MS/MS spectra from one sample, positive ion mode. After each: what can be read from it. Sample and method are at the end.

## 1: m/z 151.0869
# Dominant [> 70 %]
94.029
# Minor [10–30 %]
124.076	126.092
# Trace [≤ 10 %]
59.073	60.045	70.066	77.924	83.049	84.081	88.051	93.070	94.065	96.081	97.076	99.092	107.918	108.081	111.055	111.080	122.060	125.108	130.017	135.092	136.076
Likely formula C8H10N2O ([M+H]+, ion C8H11N2O+). Estimated probability 0.78. Retention time: 1.1 min.

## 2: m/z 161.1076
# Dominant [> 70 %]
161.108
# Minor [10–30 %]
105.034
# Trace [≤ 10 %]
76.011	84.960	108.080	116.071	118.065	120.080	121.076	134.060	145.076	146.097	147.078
Best ion formula, uncertain: C10H13N2+. A better scan would help confirm this. Retention time: 1.1 min.

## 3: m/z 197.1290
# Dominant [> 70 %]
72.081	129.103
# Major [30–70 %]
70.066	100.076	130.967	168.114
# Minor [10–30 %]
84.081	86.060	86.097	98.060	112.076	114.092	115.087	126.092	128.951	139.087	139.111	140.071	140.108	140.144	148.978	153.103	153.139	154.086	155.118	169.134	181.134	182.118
Best ion formula, uncertain: C10H17N2O2+. Estimated probability 0.75. Retention time: 1.1 min.

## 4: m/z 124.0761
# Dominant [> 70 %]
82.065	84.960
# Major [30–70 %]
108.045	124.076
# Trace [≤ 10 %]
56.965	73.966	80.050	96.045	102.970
Likely formula C7H9NO ([M+H]+, ion C7H10NO+). Estimated probability 0.79. Retention time: 1.1 min.
Structure candidates for C7H9NO [M+H]+, most likely first: 0.28 2-Acetyl-1-methylpyrrole, CC(=O)c1cccn1C; 0.05 1-(1,4-dihydropyridin-3-yl)ethanone, CC(=O)C1=CNC=CC1; 0.05 1-(4-methyl-1H-pyrrol-3-yl)ethanone, CC(=O)c1c[nH]cc1C; 0.62 not listed

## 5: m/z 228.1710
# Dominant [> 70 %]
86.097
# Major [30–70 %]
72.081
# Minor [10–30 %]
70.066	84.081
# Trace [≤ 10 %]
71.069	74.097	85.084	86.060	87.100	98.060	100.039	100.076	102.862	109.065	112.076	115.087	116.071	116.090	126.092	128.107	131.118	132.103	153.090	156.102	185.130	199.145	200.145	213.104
Composition C11H22N3O2+; not identified further. A better scan would help confirm this. Estimated probability 0.95. Retention time: 1.1 min.

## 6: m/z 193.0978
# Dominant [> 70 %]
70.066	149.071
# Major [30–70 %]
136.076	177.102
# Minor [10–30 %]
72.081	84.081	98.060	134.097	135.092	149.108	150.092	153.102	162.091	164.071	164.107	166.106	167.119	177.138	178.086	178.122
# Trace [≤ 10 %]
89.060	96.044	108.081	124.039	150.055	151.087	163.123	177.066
Best ion formula, uncertain: C10H13N2O2+. A better scan would help confirm this. Estimated probability 0.84. Retention time: 1.1 min.
Structure candidates, most likely first: 0.09 O=C1C2CCCN2C(=O)C2=CCCN12 as [M+H]+ (in silico); 0.03 Pelopurin A, O=C1C2CCCN2C(=O)C2(O)CCCN12 as [M+H-H2O]+; 0.88 not listed

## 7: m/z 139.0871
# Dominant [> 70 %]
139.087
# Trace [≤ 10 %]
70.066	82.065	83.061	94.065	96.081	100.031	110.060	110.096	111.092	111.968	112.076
Peaks explained: 111.092 C6H11N2+, 70.066 C4H8N+. Likely formula C7H10N2O ([M+H]+, ion C7H11N2O+). Estimated probability 0.73. Retention time: 1.1 min.

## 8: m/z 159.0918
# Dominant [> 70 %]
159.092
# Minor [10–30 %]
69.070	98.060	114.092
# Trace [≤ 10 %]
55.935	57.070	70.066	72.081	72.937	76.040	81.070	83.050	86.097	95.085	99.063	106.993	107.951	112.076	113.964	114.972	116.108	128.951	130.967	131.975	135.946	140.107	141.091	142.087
Best ion formula, uncertain: C10H11N2+. A better scan would help confirm this. Retention time: 1.1 min.

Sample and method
Sample origin: Homo sapiens
MS platform: Q Exactive
Method: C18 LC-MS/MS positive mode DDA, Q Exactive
Material: tooth crown (enamel and dentin)
Treatment: hydrogen peroxide bleaching
Study: phase 3 300 human teeth samples
MassIVE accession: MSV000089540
